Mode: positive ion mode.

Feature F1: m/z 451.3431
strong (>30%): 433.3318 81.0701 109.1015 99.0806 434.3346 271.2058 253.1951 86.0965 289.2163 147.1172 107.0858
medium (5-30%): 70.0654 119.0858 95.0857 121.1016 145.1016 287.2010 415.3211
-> Fragments with one fitting formula: 147.1172 C11H15+, 109.1015 C8H13+, 99.0806 C6H11O+, 86.0965 C5H12N+, 81.0701 C6H9+. Often a marker: 86.0965 (leucine or isoleucine immonium); isomers are possible. Formula: undetermined. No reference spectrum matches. Retention time: 3.1 min.

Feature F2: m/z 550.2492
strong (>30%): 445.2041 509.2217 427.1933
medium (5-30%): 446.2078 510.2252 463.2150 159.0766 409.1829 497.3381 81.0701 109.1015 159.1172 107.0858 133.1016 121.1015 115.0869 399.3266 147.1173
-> Fragments with one fitting formula: 159.1172 C12H15+, 159.0766 C6H11N2O3+, 109.1015 C8H13+, 107.0858 C8H11+, 81.0701 C6H9+. Formula: undetermined. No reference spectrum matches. Retention time: 4.1 min.

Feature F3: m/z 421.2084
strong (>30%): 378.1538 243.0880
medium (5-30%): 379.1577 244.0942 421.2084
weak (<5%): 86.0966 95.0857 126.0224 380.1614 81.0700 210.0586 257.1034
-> Formula candidates: C20H29N4O6+ 0.17. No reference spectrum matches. Retention time: 3.0 min.

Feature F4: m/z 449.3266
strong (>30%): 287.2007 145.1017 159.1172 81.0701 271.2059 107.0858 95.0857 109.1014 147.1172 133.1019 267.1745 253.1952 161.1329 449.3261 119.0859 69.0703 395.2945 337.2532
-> Neutral losses: 3 H2O to 395.2945. Ion formula C27H45O5+; adduct and structure open. Class: Steroids and steroid derivatives. This scan alone may not settle the call. (p = 0.98). Retention time: 3.3 min.

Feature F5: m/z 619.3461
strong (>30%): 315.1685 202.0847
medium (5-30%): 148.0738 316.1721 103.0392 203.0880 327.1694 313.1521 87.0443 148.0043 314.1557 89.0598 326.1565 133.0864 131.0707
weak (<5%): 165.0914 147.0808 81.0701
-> [M+Na]+ of C33H48N4O6, probably Stercobilinogen, CCC1C(=O)NC(Cc2[nH]c(Cc3[nH]c(CC4NC(=O)C(C)C4CC)c(C)c3CCC(=O)O)c(CCC(=O)O)c2C)C1C. This scan alone may not settle the call. (p = 0.70). Retention time: 4.5 min.
Chance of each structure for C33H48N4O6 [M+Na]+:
  Stercobilinogen, CCC1C(=O)NC(Cc2[nH]c(Cc3[nH]c(CC4NC(=O)C(C)C4CC)c(C)c3CCC(=O)O)c(CCC(=O)O)c2C)C1C (0.70)
  not listed (0.30)

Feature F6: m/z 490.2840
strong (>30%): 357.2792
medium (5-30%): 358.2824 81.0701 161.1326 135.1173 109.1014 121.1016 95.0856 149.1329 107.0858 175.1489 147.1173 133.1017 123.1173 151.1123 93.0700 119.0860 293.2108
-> Main product ions: 161.1326 C12H17+, 135.1173 C10H15+, 81.0701 C6H9+. Ion formula C24H44NO7S+; adduct and structure open. Class: Steroids and steroid derivatives. (p = 0.90). Retention time: 4.3 min.

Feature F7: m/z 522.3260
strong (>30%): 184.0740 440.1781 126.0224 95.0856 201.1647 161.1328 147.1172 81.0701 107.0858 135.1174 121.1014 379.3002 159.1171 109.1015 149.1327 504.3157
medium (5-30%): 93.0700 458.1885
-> Neutral losses: H2O to 504.3157. Fragments with one fitting formula: 161.1328 C12H17+, 147.1172 C11H15+, 107.0858 C8H11+, 95.0856 C7H11+, 81.0701 C6H9+. Formula: undetermined. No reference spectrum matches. Retention time: 4.5 min.

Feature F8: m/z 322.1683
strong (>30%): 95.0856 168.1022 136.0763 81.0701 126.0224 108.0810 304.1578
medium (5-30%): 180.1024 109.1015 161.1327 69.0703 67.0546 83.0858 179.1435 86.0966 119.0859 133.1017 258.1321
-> Neutral losses: H2O to 304.1578. Fragments with one fitting formula: 136.0763 C8H10NO+, 109.1015 C8H13+, 108.0810 C7H10N+, 95.0856 C7H11+, 81.0701 C6H9+. Often a marker: 136.0763 (tyrosine immonium); isomers are possible. Formula candidates: C14H28NO5S+ 0.57; C16H25N3O2P+ 0.10. The first would be C14H27NO5S as [M+H]+. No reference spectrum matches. Retention time: 2.8 min.

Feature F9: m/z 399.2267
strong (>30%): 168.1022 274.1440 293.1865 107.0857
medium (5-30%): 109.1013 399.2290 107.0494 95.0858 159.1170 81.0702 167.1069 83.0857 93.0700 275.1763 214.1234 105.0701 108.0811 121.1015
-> Likely formula C23H30N2O4 ([M+H]+, ion C23H31N2O4+). (p = 0.72). Retention time: 3.9 min.

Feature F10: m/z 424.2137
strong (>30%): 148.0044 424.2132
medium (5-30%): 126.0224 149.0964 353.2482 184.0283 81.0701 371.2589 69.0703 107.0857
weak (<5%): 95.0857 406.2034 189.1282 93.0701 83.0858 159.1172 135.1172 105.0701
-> Main product ions: 184.0283 C4H10NO5S+, 149.0964 C10H13O+, 148.0044 C2H7NNaO3S+, 126.0224 C2H8NO3S+. Likely formula C20H35NO5S ([M+Na]+, ion C20H35NNaO5S+). Class: Fatty Acyls. (p = 0.89). Retention time: 4.6 min.

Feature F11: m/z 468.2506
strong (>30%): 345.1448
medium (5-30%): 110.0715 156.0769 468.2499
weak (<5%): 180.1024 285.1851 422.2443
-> Formula candidates: C26H34N3O5+ 0.51. The first would be C26H33N3O5 as [M+H]+. Assuming C26H34N3O5+: fragments: 345.1448 C18H21N2O5+, 110.0715 C5H8N3+. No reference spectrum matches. Retention time: 3.3 min.

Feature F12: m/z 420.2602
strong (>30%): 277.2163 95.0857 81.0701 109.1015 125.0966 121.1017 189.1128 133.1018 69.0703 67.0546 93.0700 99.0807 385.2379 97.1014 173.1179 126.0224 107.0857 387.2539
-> Formula candidates: C20H38NO8+ 0.61; C21H42NO3S2+ 0.09. The first would be C20H34O8 as [M+NH4]+. Assuming C20H38NO8+: peaks explained: 277.2163 C18H29O2+, 109.1015 C8H13+, 95.0857 C7H11+, 81.0701 C6H9+. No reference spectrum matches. Retention time: 3.5 min.

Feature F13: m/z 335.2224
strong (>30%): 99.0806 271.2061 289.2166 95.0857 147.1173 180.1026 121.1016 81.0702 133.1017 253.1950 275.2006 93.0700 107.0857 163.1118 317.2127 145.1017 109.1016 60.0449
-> Neutral losses: H2O to 317.2127, CH2O2 to 289.2166, C2H4O2 to 275.2006, CH2O2 + H2O to 271.2061. Main product ions: 271.2061 C19H27O+, 99.0806 C6H11O+. Likely formula C20H30O4 ([M+H]+, ion C20H31O4+). (p = 0.90). Retention time: 4.5 min.
Chance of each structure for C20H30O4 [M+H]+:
  Agathic acid, C=C1CCC2C(C)(C(=O)O)CCCC2(C)C1CCC(C)=CC(=O)O (0.08)
  C=CC1(C)CC(O)C2(CCC3C(C)(C(=O)O)CCCC3(C)C2=O)C1 (0.08)
  CC1(C(=O)O)CCCC2(C)C3CCC4CC3(CCC12)CC4C(=O)O (0.07)
  not listed (0.77)

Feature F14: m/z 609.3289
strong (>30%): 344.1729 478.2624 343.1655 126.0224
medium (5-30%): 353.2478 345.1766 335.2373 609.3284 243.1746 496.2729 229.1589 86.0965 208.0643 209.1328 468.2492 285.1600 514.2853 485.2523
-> Ion formula probably C33H45N4O7+. This spectrum alone may not be enough to confirm it. (p = 0.54). Retention time: 2.8 min.

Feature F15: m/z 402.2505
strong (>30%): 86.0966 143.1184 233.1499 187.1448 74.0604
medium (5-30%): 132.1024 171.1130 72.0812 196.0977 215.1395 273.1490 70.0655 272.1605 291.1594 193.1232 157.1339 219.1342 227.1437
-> Fragments with one fitting formula: 171.1130 C8H15N2O2+, 143.1184 C7H15N2O+, 132.1024 C6H14NO2+, 86.0966 C5H12N+, 74.0604 C3H8NO+. Often a marker: 86.0966 (leucine or isoleucine immonium); isomers are possible. Formula: undetermined. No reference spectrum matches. Retention time: 2.3 min.

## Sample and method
Source: Mus musculus
Instrument: Q-Exactive
Material: feces
Genotype: Apoe knockout
Project: ApoEKO IHC mousegut
